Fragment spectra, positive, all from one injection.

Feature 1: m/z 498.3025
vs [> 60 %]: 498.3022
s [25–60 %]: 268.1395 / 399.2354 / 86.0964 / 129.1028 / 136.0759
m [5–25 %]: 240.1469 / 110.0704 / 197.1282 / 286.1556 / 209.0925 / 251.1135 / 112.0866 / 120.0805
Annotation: Likely formula C22H39N7O6 ([M+H]+, ion C22H40N7O6+). A better scan would help confirm this. RT 3.1 min.
Possible structures for C22H39N7O6 [M+H]+ (probability): CC(C)CC(NC(=O)C(CCCNC(=N)N)NC(=O)C1CCC(=O)N1)C(=O)NC(C(=O)O)C(C)C (in silico) (0.11) | CCC(C)C(NC(=O)C(CCCNC(=N)N)NC(=O)C1CCC(=O)N1)C(=O)NC(C(=O)O)C(C)C (in silico) (0.04) | other (0.85)
Peaks: m/z 86.0964 C5H12N+ | m/z 110.0704 C5H8N3+ | m/z 112.0866 C5H10N3+ | m/z 120.0805 C8H10N+ | m/z 129.1028 C6H13N2O+ | m/z 136.0759 C8H10NO+ | m/z 197.1282 C10H17N2O2+ | m/z 209.0925 C10H13N2O3+ | m/z 240.1469 C12H20N2O3+• | m/z 251.1135 C11H15N4O3+ | m/z 268.1395 C11H18N5O3+ | m/z 399.2354 C17H31N6O5+ (C5H9NO lost) | m/z 498.3022 C22H40N7O6+ precursor

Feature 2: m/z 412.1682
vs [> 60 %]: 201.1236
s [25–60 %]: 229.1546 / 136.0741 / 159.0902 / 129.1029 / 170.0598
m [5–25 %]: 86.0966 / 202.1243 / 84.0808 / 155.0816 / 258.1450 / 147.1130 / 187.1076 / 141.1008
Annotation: By mass alone: 155.0816 C7H11N2O2+, 147.1130 C6H15N2O2+, 86.0966 C5H12N+, 84.0808 C5H10N+. RT 3.1 min.

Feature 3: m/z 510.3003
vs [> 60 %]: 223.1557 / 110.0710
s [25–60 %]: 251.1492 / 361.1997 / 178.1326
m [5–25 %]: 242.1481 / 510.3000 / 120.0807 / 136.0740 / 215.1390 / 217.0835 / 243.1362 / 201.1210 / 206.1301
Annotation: Likely formula C23H39N7O6 ([M+H]+, ion C23H40N7O6+). RT 3.2 min.
Peaks: m/z 110.0710 C5H8N3+ | m/z 120.0807 C8H10N+ | m/z 136.0740 C6H8N4+• | m/z 178.1326 C10H16N3+ | m/z 206.1301 C13H18O2+• | m/z 215.1390 C10H19N2O3+ | m/z 217.0835 C9H9N6O+ | m/z 223.1557 C11H19N4O+ | m/z 242.1481 C9H18N6O2+• | m/z 243.1362 C14H17N3O+• | m/z 510.3000 C23H40N7O6+ precursor

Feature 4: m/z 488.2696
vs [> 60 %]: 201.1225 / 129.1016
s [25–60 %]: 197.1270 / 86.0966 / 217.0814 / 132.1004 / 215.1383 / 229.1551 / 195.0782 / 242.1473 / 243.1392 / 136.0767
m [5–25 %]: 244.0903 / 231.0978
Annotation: Likely formula C21H37N5O8 ([M+H]+, ion C21H38N5O8+). A better scan would help confirm this. RT 3.1 min.
Peaks: m/z 86.0966 C5H12N+ | m/z 129.1016 C6H13N2O+ | m/z 195.0782 C12H9N3+• | m/z 197.1270 C8H15N5O+• | m/z 201.1225 C9H17N2O3+ | m/z 215.1383 C10H19N2O3+ | m/z 217.0814 C8H13N2O5+ | m/z 229.1551 C11H21N2O3+ | m/z 231.0978 C9H15N2O5+

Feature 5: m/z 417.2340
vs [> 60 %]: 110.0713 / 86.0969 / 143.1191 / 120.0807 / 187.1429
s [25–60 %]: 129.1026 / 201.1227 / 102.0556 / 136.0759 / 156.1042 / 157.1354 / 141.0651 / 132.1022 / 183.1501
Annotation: By mass alone: 141.0651 C6H9N2O2+, 136.0759 C8H10NO+, 132.1022 C6H14NO2+, 129.1026 C6H13N2O+, 120.0807 C8H10N+, 110.0713 C5H8N3+, 86.0969 C5H12N+. RT 3.1 min.

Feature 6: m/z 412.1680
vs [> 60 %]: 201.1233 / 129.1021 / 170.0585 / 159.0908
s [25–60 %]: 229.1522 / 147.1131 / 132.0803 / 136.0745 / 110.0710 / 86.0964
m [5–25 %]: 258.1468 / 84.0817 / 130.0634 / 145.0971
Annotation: By mass alone: 159.0908 C10H11N2+, 147.1131 C6H15N2O2+, 145.0971 C6H13N2O2+, 132.0803 C9H10N+, 129.1021 C6H13N2O+, 110.0710 C5H8N3+, 86.0964 C5H12N+. RT 3.1 min.

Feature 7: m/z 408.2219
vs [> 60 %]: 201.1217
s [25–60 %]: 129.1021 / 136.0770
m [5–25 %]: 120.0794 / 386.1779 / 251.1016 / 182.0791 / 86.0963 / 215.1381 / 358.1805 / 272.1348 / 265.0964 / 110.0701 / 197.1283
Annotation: By mass alone: 129.1021 C6H13N2O+, 86.0963 C5H12N+. RT 3.1 min.

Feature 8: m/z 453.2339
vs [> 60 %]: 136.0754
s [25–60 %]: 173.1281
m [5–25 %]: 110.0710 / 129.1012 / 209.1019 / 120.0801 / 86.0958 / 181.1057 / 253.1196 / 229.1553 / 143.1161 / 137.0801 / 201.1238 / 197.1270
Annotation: [M+H]+ of C21H32N4O7; a weak lead is CC(C)CC(NC(=O)C(N)CO)C(=O)NC(Cc1ccc(O)cc1)C(=O)NC(C)C(=O)O or something close to it. Likely class: Polypeptides. RT 3.1 min.
Possible structures for C21H32N4O7 [M+H]+ (probability): CC(C)CC(NC(=O)C(N)CO)C(=O)NC(Cc1ccc(O)cc1)C(=O)NC(C)C(=O)O (0.16) | CCC(C)C(NC(=O)C(N)CO)C(=O)NC(Cc1ccc(O)cc1)C(=O)NC(C)C(=O)O (in silico) (0.04) | other (0.80)
Peaks: m/z 86.0958 C5H12N+ | m/z 110.0710 C5H8N3+ | m/z 120.0801 C8H10N+ | m/z 129.1012 C6H13N2O+ | m/z 136.0754 C8H10NO+ | m/z 173.1281 C8H17N2O2+ | m/z 201.1238 C9H17N2O3+

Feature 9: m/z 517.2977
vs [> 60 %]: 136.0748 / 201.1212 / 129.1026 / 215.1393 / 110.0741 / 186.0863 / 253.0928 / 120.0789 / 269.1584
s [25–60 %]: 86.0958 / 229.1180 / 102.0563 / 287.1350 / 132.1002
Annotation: Likely formula C22H40N6O8 ([M+H]+, ion C22H41N6O8+). A better scan would help confirm this. RT 3.1 min.
Peaks: m/z 86.0958 C5H12N+ | m/z 129.1026 C6H13N2O+ | m/z 136.0748 C8H10NO+ | m/z 186.0863 C7H12N3O3+ | m/z 215.1393 C10H19N2O3+ | m/z 229.1180 C10H17N2O4+ | m/z 253.0928 C10H13N4O4+ | m/z 269.1584 C11H25O7+ | m/z 287.1350 C11H19N4O5+

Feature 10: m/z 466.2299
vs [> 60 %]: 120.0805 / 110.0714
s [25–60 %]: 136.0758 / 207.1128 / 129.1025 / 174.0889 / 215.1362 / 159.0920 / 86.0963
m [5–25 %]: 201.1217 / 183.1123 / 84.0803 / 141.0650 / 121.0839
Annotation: Likely formula C21H31N5O7 ([M+H]+, ion C21H32N5O7+). A better scan would help confirm this. RT 3.2 min.
Possible structures for C21H31N5O7 [M+H]+ (probability): CC(C)C(NC(=O)C(Cc1ccccc1)NC(=O)C(CO)NC(=O)C(N)CC(N)=O)C(=O)O (in silico) (0.12) | other (0.88)
Peaks: m/z 84.0803 C5H10N+ | m/z 86.0963 C5H12N+ | m/z 110.0714 C5H8N3+ | m/z 120.0805 C8H10N+ | m/z 129.1025 C6H13N2O+ | m/z 136.0758 C8H10NO+ | m/z 141.0650 C6H9N2O2+ | m/z 159.0920 C10H11N2+ | m/z 183.1123 C9H15N2O2+ | m/z 207.1128 C11H15N2O2+

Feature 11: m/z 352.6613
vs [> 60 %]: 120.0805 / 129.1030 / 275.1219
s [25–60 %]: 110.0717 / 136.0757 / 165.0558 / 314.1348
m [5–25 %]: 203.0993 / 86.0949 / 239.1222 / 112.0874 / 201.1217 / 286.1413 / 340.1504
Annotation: By mass alone: 136.0757 C8H10NO+, 120.0805 C8H10N+. RT 3.0 min.

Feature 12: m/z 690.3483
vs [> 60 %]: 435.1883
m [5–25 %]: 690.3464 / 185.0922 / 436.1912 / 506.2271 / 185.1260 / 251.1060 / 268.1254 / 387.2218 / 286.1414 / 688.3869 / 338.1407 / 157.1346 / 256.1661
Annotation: Unassigned. RT 3.2 min.

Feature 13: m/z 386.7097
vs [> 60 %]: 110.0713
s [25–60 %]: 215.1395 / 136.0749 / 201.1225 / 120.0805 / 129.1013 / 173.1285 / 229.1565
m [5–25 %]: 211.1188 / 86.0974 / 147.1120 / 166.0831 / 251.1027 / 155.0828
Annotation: By mass alone: 173.1285 C8H17N2O2+, 147.1120 C6H15N2O2+, 120.0805 C8H10N+, 110.0713 C5H8N3+. RT 3.2 min.

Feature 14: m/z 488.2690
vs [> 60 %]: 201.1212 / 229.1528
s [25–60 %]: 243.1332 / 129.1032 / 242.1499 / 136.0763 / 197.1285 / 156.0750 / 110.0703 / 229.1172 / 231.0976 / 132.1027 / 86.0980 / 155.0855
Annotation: Likely formula C21H37N5O8 ([M+H]+, ion C21H38N5O8+). A better scan would help confirm this. RT 3.1 min.
Peaks: m/z 110.0703 C5H8N3+ | m/z 136.0763 C8H10NO+ | m/z 155.0855 C12H11+ | m/z 197.1285 C10H17N2O2+ | m/z 229.1172 C10H17N2O4+ | m/z 231.0976 C9H15N2O5+ | m/z 242.1499 C11H20N3O3+ | m/z 243.1332 C11H19N2O4+

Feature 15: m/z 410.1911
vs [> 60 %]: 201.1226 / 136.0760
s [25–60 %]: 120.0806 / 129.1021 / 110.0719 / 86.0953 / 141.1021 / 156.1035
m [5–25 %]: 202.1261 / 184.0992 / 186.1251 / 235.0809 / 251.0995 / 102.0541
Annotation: [M+H]+ of C19H27N3O7; a weak lead is Leu-Asp-Tyr, CC(C)CC(N)C(=O)NC(CC(=O)O)C(=O)NC(Cc1ccc(O)cc1)C(=O)O or something close to it. Likely class: Polypeptides. RT 3.2 min.
Peaks: m/z 102.0541 C4H8NO2+ | m/z 110.0719 C5H8N3+ | m/z 120.0806 C8H10N+ | m/z 129.1021 C6H13N2O+ | m/z 136.0760 C8H10NO+ | m/z 141.1021 C7H13N2O+ | m/z 184.0992 C12H12N2+• | m/z 201.1226 C9H17N2O3+ | m/z 235.0809 C9H15O7+

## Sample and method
Sample origin: Homo sapiens
Acquired on: maXis
Material: sputum
Method: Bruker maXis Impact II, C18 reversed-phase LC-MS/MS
Clinical group: cystic fibrosis
Extract: ethyl acetate and methanol
Title: Longitudinal CF Sputum Samples
